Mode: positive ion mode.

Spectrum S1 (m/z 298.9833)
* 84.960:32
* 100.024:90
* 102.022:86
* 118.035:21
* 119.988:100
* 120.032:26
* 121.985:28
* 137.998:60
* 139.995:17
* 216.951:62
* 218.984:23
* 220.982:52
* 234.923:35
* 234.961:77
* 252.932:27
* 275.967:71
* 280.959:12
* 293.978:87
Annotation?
Likely inorganic or metal-containing ion. tR 34 s.

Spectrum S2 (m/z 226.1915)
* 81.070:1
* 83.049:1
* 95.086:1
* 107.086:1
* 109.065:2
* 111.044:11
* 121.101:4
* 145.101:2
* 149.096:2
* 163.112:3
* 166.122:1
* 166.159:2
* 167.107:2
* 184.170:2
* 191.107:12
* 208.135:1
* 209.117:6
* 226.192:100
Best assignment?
Fragments with one fitting formula: 166.159 C11H20N+, 121.101 C9H13+, 109.065 C7H9O+, 107.086 C8H11+, 95.086 C7H11+, 83.049 C5H7O+, 81.070 C6H9+. tR 362 s.

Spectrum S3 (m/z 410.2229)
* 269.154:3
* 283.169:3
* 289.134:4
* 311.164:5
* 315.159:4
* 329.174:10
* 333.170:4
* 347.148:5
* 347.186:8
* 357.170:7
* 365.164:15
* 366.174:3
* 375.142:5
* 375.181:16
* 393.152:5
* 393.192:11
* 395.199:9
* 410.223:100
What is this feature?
Mass differences fit C2H7N to 365.164. tR 427 s.

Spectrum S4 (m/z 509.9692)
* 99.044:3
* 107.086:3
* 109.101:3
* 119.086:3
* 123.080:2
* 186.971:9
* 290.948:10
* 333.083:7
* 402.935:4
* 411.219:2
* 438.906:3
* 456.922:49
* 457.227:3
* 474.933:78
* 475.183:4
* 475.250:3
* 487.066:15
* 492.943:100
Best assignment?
Mass differences fit NH3 to 492.943, H2O + NH3 to 474.933. tR 441 s.

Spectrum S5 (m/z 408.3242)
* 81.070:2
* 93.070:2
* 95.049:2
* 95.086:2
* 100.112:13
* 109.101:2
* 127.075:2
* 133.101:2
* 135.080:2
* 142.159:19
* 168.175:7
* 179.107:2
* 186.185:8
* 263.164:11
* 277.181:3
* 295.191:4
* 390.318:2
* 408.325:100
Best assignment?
Ranked ion formulas (unconfirmed): C21H47NO4P+ 0.68. Assuming C21H47NO4P+: assigned ions: 186.185 C11H24NO+, 168.175 C11H22N+, 142.159 C9H20N+, 135.080 C9H11O+, 133.101 C10H13+, 109.101 C8H13+, 100.112 C6H14N+, 95.086 C7H11+, 95.049 C6H7O+, 93.070 C7H9+, 81.070 C6H9+. tR 588 s.

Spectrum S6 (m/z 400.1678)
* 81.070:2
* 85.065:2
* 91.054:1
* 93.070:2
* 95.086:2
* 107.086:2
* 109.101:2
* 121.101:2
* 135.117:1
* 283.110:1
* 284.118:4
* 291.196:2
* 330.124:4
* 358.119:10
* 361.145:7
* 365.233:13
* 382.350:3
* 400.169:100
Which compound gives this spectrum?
Fragments with one fitting formula: 135.117 C10H15+, 121.101 C9H13+, 109.101 C8H13+, 107.086 C8H11+, 95.086 C7H11+, 93.070 C7H9+, 91.054 C7H7+, 85.065 C5H9O+, 81.070 C6H9+. tR 600 s.

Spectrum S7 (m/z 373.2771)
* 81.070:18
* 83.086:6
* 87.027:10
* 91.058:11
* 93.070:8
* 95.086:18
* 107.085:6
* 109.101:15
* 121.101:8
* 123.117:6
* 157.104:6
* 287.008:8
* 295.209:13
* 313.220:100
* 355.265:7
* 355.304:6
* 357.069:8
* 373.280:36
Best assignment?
Ranked ion formulas (unconfirmed): C21H41O3S+ 0.57. Assuming C21H41O3S+: fragments: 313.220 C18H33O2S+, 295.209 C18H31OS+, 157.104 C9H17S+, 123.117 C9H15+, 121.101 C9H13+, 109.101 C8H13+, 107.085 C8H11+, 95.086 C7H11+, 93.070 C7H9+, 91.058 C4H11S+, 87.027 C4H7S+, 83.086 C6H11+, 81.070 C6H9+. tR 659 s.

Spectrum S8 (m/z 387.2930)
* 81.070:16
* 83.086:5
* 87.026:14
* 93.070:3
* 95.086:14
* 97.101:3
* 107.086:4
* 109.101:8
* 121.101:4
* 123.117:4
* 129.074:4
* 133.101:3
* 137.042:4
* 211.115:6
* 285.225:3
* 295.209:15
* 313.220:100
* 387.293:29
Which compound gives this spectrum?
Ranked ion formulas (unconfirmed): C22H43O3S+ 0.58. Assuming C22H43O3S+: fragment formulas: 313.220 C18H33O2S+, 211.115 C12H19OS+, 129.074 C7H13S+, 123.117 C9H15+, 109.101 C8H13+, 107.086 C8H11+, 95.086 C7H11+, 87.026 C4H7S+, 83.086 C6H11+, 81.070 C6H9+. tR 668 s.

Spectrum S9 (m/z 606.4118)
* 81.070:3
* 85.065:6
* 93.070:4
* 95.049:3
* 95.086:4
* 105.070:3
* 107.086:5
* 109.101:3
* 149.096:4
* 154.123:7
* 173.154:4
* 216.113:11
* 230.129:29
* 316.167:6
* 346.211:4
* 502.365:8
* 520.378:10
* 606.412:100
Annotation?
Fragments with one fitting formula: 173.154 C10H21O2+, 154.123 C9H16NO+, 149.096 C10H13O+, 109.101 C8H13+, 107.086 C8H11+, 105.070 C8H9+, 95.086 C7H11+, 95.049 C6H7O+, 93.070 C7H9+, 85.065 C5H9O+, 81.070 C6H9+. tR 672 s.

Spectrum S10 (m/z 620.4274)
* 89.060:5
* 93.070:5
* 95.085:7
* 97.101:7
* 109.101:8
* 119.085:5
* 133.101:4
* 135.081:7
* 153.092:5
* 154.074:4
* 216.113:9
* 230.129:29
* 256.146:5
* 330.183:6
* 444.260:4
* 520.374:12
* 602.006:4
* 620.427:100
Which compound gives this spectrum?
Best ion formula, uncertain: C32H60NO10+. What was isolated is the M+2 isotope of that ion. tR 680 s.

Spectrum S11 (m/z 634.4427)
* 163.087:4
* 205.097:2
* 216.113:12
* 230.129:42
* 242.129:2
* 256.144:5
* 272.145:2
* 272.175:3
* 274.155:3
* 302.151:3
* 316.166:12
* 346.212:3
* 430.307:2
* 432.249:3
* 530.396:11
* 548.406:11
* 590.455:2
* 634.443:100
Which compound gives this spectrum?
Ranked ion formulas (unconfirmed): C35H60N3O7+ 0.45. tR 699 s.

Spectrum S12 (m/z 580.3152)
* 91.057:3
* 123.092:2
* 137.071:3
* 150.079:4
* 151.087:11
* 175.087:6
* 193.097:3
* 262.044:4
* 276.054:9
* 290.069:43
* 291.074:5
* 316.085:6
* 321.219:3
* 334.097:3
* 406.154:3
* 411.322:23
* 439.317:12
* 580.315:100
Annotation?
Fragments with one fitting formula: 151.087 C8H11N2O+, 137.071 C7H9N2O+, 123.092 C7H11N2+. tR 713 s.

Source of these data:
Source given for the study: environmental samples
MS platform: Q Exactive
Study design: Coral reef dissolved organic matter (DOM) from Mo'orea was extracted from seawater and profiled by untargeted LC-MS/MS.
Setting: coral reef, Mo'orea
Material: seawater DOM (PPL extract)
Method: Q Exactive LC-MS/MS, PPL extract
Study: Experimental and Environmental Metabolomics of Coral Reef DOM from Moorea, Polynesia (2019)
